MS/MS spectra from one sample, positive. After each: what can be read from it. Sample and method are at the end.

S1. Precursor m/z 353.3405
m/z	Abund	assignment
336.3343	100
335.3309	55	C23H43O+ (H2O lost)
318.3242	98
317.3206	52	C23H41+ (2 H2O lost)
135.1172	42	C10H15+
123.1167	42	C9H15+
111.1168	57	C8H15+
109.1010	54	C8H13+
97.1010	78	C7H13+
95.0853	54	C7H11+
ID: Ion formula probably C23H45O2+. Confidence 0.53. Retention 43.5 min.

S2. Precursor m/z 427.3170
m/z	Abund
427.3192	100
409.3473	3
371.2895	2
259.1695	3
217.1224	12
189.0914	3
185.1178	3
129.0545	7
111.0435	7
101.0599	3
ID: By mass alone: 129.0545 C6H9O3+, 101.0599 C5H9O2+. Formula candidates: C28H43O3+, score 0.32; C26H44NaO3+, score 0.09. Retention 43.8 min.

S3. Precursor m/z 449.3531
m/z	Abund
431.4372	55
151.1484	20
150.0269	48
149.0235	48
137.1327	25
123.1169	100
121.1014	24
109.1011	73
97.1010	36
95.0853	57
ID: By mass alone: 151.1484 C11H19+, 137.1327 C10H17+, 123.1169 C9H15+, 121.1014 C9H13+, 109.1011 C8H13+, 97.1010 C7H13+, 95.0853 C7H11+. Retention 44.5 min.

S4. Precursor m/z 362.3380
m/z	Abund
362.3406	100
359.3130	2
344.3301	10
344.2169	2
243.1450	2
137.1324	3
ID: Losses from the precursor: H2O to 344.3301. By mass alone: 137.1324 C10H17+. Formula candidates: C22H45NNaO+, score 0.11. Retention 44.3 min.

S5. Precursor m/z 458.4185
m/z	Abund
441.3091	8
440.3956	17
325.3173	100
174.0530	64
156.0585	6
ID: Ion formula C27H56NO4+; adduct and structure open. This scan alone may not settle the call. Retention 43.9 min.

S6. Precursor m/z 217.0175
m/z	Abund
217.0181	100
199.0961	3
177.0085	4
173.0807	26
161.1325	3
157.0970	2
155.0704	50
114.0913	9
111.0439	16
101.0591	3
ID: Unassigned. Retention 44.2 min.

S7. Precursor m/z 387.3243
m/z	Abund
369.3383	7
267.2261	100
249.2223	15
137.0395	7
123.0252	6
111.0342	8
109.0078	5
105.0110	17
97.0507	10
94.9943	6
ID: Ion formula C26H43O2+; adduct and structure open. This scan alone may not settle the call. Much of the strong signal is not assigned to this ion. Retention 43.8 min.

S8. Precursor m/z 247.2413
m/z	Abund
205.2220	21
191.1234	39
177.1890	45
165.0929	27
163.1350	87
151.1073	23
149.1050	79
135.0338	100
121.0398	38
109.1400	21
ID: Ion formula C18H31+; adduct and structure open. This scan alone may not settle the call. Much of the strong signal is not assigned to this ion. Retention 43.7 min.

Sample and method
Organism: Homo sapiens
MS platform: LTQ Orbitrap Velos
Treatment: MERS-CoV expressing RFP infection
Time: 18 hours
Method: lipidomics, positive mode
Material: Calu-3 2B4 cells
Study: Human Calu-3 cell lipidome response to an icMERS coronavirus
